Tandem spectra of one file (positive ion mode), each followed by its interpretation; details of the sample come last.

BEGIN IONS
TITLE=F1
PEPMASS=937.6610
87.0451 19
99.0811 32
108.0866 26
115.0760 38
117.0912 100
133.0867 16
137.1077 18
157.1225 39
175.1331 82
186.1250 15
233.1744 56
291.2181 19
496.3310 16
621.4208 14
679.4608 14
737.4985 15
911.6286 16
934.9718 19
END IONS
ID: By mass alone: 137.1077 C8H13N2+, 133.0867 C6H13O3+, 115.0760 C6H11O2+, 99.0811 C6H11O+, 87.0451 C4H7O2+. Often a marker: 133.0867 (polyethylene glycol unit); isomers are possible. Formula: undetermined. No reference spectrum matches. RT 7.4 min.

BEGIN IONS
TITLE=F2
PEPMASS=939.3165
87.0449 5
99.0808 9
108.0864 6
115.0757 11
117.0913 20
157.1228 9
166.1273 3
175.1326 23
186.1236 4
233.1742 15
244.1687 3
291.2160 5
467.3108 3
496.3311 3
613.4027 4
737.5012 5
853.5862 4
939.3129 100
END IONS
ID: By mass alone: 99.0808 C6H11O+, 87.0449 C4H7O2+. Formula: undetermined. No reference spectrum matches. RT 7.3 min.

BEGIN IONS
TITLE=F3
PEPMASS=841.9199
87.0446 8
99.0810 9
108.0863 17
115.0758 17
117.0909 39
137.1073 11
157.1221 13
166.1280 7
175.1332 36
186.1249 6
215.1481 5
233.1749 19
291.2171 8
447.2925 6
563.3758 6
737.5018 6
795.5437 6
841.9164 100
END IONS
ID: By mass alone: 137.1073 C8H13N2+, 115.0758 C6H11O2+, 99.0810 C6H11O+, 87.0446 C4H7O2+. Formula: undetermined. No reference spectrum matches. RT 6.9 min.

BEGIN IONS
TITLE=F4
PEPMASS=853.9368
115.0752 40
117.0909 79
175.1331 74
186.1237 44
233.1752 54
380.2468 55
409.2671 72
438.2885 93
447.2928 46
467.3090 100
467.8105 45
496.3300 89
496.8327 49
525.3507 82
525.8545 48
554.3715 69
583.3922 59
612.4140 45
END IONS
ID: Formula: undetermined. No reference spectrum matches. RT 7.7 min.

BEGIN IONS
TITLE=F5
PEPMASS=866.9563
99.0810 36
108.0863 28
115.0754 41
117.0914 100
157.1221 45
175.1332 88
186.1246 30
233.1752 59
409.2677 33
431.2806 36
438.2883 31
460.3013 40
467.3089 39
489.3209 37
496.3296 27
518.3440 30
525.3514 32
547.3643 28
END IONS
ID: By mass alone: 117.0914 C6H13O2+, 99.0810 C6H11O+. Formula: undetermined. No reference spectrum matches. RT 7.2 min.

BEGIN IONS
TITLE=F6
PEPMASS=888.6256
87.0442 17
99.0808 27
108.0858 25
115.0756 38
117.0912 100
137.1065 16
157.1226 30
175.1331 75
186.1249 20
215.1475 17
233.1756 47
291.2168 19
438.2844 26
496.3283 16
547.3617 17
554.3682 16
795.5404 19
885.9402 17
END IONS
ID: By mass alone: 99.0808 C6H11O+, 87.0442 C4H7O2+. Formula: undetermined. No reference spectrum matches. RT 7.6 min.

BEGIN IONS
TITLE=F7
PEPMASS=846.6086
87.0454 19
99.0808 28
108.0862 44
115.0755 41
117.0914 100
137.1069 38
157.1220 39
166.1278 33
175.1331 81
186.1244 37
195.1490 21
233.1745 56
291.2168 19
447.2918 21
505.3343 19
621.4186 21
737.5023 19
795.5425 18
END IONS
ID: By mass alone: 117.0914 C6H13O2+, 99.0808 C6H11O+. Formula: undetermined. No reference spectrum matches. RT 7.6 min.

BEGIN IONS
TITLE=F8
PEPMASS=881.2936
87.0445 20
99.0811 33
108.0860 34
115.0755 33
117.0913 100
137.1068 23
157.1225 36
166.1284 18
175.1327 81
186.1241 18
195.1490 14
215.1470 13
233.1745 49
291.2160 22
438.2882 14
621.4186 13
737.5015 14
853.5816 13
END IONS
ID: By mass alone: 99.0811 C6H11O+, 87.0445 C4H7O2+. Formula: undetermined. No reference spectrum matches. RT 7.3 min.

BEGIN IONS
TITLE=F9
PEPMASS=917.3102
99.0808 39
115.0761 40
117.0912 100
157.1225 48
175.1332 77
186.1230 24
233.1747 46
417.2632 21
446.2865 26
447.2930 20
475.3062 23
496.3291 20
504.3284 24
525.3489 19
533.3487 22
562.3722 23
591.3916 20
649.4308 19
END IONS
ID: By mass alone: 115.0761 C6H11O2+, 99.0808 C6H11O+. Formula: undetermined. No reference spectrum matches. RT 7.6 min.

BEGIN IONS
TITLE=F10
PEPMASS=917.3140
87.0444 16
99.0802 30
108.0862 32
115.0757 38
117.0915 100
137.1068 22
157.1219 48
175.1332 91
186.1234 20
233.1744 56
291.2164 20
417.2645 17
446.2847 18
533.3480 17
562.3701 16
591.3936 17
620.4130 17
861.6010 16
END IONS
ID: By mass alone: 117.0915 C6H13O2+, 115.0757 C6H11O2+, 87.0444 C4H7O2+. Formula: undetermined. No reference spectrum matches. RT 7.0 min.

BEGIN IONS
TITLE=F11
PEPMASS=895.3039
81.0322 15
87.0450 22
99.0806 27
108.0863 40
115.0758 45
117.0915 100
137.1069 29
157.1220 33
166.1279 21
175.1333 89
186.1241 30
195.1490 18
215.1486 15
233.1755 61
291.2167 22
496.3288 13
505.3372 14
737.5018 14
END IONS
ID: By mass alone: 117.0915 C6H13O2+, 115.0758 C6H11O2+, 87.0450 C4H7O2+. Formula: undetermined. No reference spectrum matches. RT 7.6 min.

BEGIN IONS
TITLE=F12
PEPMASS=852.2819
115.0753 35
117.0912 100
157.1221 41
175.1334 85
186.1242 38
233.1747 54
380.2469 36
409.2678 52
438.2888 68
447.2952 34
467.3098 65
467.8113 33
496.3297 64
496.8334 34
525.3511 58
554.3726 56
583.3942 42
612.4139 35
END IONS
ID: Formula: undetermined. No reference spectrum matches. RT 7.5 min.

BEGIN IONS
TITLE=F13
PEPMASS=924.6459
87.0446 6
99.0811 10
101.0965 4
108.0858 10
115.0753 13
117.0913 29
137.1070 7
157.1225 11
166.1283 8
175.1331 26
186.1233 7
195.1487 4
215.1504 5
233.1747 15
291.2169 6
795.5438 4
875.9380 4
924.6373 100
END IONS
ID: By mass alone: 137.1070 C8H13N2+, 101.0965 C6H13O+, 99.0811 C6H11O+, 87.0446 C4H7O2+. Formula: undetermined. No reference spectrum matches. RT 7.2 min.

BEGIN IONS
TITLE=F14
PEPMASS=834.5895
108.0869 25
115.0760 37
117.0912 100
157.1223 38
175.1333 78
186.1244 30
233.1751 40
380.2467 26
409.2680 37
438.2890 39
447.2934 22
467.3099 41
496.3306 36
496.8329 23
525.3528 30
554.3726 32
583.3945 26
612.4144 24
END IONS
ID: By mass alone: 115.0760 C6H11O2+. Formula: undetermined. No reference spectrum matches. RT 7.4 min.

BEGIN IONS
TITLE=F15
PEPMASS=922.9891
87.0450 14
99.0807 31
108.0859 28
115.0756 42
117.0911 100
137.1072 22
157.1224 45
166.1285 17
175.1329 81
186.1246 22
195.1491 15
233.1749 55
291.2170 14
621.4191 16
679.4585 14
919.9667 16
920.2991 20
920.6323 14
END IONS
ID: By mass alone: 137.1072 C8H13N2+, 87.0450 C4H7O2+. Formula: undetermined. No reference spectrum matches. RT 7.4 min.

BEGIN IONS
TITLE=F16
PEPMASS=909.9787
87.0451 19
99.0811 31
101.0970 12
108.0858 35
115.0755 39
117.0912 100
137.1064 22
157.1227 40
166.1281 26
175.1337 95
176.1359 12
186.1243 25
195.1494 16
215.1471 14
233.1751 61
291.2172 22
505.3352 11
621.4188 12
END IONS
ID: By mass alone: 101.0970 C6H13O+, 99.0811 C6H11O+, 87.0451 C4H7O2+. Formula: undetermined. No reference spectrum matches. RT 7.2 min.

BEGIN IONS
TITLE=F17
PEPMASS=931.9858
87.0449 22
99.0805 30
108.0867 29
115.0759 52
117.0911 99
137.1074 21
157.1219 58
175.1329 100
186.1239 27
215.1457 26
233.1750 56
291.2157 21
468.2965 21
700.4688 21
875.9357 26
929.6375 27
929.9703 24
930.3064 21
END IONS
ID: By mass alone: 137.1074 C8H13N2+, 115.0759 C6H11O2+, 87.0449 C4H7O2+. Formula: undetermined. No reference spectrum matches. RT 7.5 min.

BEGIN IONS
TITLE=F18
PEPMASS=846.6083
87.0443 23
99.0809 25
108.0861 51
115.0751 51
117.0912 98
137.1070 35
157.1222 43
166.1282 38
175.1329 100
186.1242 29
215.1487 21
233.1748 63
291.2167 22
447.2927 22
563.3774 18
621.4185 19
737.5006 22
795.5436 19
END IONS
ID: By mass alone: 137.1070 C8H13N2+, 99.0809 C6H11O+, 87.0443 C4H7O2+. Formula: undetermined. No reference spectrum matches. RT 6.9 min.

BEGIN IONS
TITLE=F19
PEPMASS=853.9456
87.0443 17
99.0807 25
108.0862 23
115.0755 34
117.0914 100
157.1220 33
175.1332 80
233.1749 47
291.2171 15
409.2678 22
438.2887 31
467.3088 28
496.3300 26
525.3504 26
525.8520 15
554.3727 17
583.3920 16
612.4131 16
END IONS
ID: By mass alone: 117.0914 C6H13O2+, 87.0443 C4H7O2+. Formula: undetermined. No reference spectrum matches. RT 7.1 min.

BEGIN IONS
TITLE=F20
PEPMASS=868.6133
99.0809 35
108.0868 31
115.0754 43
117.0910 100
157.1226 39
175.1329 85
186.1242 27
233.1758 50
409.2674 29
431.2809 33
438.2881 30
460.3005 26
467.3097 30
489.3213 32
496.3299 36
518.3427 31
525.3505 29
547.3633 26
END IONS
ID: By mass alone: 99.0809 C6H11O+. Formula: undetermined. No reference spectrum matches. RT 7.0 min.

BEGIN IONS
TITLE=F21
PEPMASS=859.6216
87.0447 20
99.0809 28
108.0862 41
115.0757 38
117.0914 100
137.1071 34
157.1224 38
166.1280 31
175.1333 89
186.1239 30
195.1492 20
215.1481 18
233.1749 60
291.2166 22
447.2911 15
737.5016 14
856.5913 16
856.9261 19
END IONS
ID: By mass alone: 137.1071 C8H13N2+, 117.0914 C6H13O2+, 115.0757 C6H11O2+, 99.0809 C6H11O+, 87.0447 C4H7O2+. Formula: undetermined. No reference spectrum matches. RT 7.2 min.

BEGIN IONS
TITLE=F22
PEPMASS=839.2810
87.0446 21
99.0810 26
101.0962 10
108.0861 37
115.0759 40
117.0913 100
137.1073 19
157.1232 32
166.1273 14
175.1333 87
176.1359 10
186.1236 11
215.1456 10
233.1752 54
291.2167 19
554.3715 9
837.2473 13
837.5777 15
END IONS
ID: By mass alone: 137.1073 C8H13N2+, 115.0759 C6H11O2+, 99.0810 C6H11O+, 87.0446 C4H7O2+. Formula: undetermined. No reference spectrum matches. RT 7.3 min.

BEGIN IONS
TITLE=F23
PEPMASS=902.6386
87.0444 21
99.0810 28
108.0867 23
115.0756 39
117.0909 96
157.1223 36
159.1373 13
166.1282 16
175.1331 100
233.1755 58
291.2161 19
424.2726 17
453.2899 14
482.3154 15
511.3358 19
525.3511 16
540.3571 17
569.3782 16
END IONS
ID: By mass alone: 99.0810 C6H11O+, 87.0444 C4H7O2+. Formula: undetermined. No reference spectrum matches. RT 7.5 min.

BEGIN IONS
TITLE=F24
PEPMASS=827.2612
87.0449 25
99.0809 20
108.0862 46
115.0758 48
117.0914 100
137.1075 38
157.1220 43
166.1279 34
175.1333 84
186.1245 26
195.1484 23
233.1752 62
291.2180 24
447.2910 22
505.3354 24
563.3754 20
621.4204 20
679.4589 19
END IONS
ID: By mass alone: 137.1075 C8H13N2+, 117.0914 C6H13O2+, 115.0758 C6H11O2+, 99.0809 C6H11O+, 87.0449 C4H7O2+. Formula: undetermined. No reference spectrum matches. RT 7.4 min.

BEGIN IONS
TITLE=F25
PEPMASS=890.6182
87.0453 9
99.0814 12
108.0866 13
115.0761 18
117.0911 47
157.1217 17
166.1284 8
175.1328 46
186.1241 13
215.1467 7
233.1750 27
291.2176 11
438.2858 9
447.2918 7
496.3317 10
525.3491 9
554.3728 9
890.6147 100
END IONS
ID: By mass alone: 115.0761 C6H11O2+, 99.0814 C6H11O+. Formula: undetermined. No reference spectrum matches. RT 7.2 min.

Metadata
MS platform: impact HD
Run type: blank
Data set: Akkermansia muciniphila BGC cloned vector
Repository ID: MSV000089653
